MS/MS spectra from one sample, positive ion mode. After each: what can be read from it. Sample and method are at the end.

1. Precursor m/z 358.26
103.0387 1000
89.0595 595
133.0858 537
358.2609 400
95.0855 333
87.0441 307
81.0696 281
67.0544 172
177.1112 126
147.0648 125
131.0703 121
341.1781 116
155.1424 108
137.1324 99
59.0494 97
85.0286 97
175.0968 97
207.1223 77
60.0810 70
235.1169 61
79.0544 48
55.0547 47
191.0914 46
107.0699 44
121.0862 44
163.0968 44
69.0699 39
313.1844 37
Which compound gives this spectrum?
By mass alone: 137.1324 C10H17+, 133.0858 C6H13O3+, 131.0703 C6H11O3+, 103.0387 C4H7O3+, 95.0855 C7H11+, 89.0595 C4H9O2+, 87.0441 C4H7O2+, 85.0286 C4H5O2+, 81.0696 C6H9+, 67.0544 C5H7+, 60.0810 C3H10N+, 59.0494 C3H7O+. Possible markers: 133.0858 (polyethylene glycol unit), 89.0595 (polyethylene glycol unit). No formula scored well. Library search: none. Retention time: 4.5 min.

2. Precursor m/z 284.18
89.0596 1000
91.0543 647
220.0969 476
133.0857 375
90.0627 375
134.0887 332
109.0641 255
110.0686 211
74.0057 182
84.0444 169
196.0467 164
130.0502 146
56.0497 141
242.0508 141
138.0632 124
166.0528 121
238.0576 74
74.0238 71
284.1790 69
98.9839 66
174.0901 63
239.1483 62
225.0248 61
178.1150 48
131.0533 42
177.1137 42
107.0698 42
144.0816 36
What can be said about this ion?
By mass alone: 133.0857 C6H13O3+, 91.0543 C7H7+, 89.0596 C4H9O2+, 84.0444 C4H6NO+, 74.0238 C2H4NO2+, 56.0497 C3H6N+. Possible markers: 133.0857 (polyethylene glycol unit), 91.0543 (benzyl or tropylium), 89.0596 (polyethylene glycol unit). No formula scored well. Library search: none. Retention time: 4.5 min.

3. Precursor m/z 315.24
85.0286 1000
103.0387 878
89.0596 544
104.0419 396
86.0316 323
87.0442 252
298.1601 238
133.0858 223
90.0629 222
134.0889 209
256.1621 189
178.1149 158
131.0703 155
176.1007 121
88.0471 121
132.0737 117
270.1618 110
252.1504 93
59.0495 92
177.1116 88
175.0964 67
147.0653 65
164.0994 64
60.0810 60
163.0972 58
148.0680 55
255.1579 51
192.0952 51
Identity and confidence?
By mass alone: 103.0387 C4H7O3+, 89.0596 C4H9O2+, 87.0442 C4H7O2+, 85.0286 C4H5O2+, 60.0810 C3H10N+, 59.0495 C3H7O+. Possible markers: 89.0596 (polyethylene glycol unit), 85.0286 (the acylcarnitine marker). No formula scored well. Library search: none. Retention time: 4.6 min.

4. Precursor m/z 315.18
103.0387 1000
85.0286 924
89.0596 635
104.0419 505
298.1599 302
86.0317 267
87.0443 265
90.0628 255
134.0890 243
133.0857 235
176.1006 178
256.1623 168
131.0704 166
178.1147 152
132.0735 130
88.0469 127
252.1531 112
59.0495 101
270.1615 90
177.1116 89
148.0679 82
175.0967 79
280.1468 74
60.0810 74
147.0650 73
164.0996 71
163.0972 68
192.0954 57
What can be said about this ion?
By mass alone: 147.0650 C6H11O4+, 133.0857 C6H13O3+, 131.0704 C6H11O3+, 103.0387 C4H7O3+, 89.0596 C4H9O2+, 87.0443 C4H7O2+, 85.0286 C4H5O2+, 60.0810 C3H10N+, 59.0495 C3H7O+. Possible markers: 133.0857 (polyethylene glycol unit), 89.0596 (polyethylene glycol unit), 85.0286 (the acylcarnitine marker). No formula scored well. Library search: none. Retention time: 4.6 min.

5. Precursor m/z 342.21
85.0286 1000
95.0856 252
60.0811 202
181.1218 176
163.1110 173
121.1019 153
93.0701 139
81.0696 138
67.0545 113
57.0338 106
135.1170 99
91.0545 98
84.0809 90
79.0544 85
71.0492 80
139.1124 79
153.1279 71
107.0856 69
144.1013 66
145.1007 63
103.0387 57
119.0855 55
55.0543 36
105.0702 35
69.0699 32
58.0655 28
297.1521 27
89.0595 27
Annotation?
By mass alone: 153.1279 C10H17O+, 135.1170 C10H15+, 119.0855 C9H11+, 107.0856 C8H11+, 103.0387 C4H7O3+, 95.0856 C7H11+, 93.0701 C7H9+, 91.0545 C7H7+, 85.0286 C4H5O2+, 84.0809 C5H10N+, 81.0696 C6H9+, 79.0544 C6H7+, 71.0492 C4H7O+, 67.0545 C5H7+, 60.0811 C3H10N+, 57.0338 C3H5O+. Possible markers: 85.0286 (the acylcarnitine marker). No formula scored well. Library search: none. Retention time: 4.6 min.

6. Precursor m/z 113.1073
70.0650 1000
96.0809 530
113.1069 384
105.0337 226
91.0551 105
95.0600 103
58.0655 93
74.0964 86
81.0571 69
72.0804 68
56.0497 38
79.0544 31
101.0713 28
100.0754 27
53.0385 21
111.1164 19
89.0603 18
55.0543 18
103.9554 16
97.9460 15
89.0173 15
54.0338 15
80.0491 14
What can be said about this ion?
By mass alone: 96.0809 C6H10N+, 72.0804 C4H10N+, 70.0650 C4H8N+, 58.0655 C3H8N+. Possible markers: 70.0650 (proline immonium). No formula scored well. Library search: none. Retention time: 5.3 min.

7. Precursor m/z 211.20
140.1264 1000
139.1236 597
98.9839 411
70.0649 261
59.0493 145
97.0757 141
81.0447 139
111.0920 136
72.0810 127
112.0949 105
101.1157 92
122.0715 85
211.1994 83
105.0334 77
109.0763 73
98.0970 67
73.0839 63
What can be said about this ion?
Tentative composition C12H24N3+. The selected precursor is its M+1 isotope peak. Retention time: 5.5 min.

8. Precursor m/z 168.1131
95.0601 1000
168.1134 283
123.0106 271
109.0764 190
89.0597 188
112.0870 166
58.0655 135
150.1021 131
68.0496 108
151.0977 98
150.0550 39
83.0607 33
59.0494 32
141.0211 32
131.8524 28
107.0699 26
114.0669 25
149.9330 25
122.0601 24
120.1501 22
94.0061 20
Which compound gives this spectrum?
By mass alone: 112.0870 C5H10N3+, 109.0764 C6H9N2+, 95.0601 C5H7N2+, 89.0597 C4H9O2+, 68.0496 C4H6N+, 58.0655 C3H8N+. Possible markers: 89.0597 (polyethylene glycol unit). No formula scored well. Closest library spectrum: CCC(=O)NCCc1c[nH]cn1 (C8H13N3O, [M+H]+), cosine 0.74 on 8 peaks; too weak to name it. Retention time: 6.6 min.

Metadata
Organism or sample type: Homo sapiens
Instrument: Q Exactive
Study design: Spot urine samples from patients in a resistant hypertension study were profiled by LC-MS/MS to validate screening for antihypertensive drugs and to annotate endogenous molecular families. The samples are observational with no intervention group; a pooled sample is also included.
Method: pHILIC, Q Exactive, positive mode MS/MS
Extract: chloroform/methanol/water (1:3:1)
Smoking: NonSmoker
Clinical group: resistant hypertension patients
Material: urine
Study: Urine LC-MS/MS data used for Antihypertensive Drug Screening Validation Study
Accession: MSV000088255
